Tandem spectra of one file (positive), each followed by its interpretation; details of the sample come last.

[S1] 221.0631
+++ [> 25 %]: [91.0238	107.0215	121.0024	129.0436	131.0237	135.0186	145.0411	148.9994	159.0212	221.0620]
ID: Likely calcium adduct ion: CaC6H17N2O2S+. Elutes at 110 s.

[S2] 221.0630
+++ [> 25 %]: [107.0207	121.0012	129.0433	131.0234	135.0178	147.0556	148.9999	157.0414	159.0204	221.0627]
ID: Likely calcium adduct ion: CaC6H17N2O2S+. Elutes at 113 s.

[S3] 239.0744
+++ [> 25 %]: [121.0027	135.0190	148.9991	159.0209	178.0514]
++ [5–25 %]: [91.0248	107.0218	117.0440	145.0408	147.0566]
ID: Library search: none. Formula: undetermined. Elutes at 115 s.

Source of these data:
Sample origin: Bondarzewia occidentalis
MS platform: impact HD
Run details: material: mushroom fruiting body tissue; setting: wild collected, mushroom festival, rural; extract: methanol
Title: Mount Pisgah Mushrooms 2019 Samples
Tags: Mushrooms, Mount Pisgah
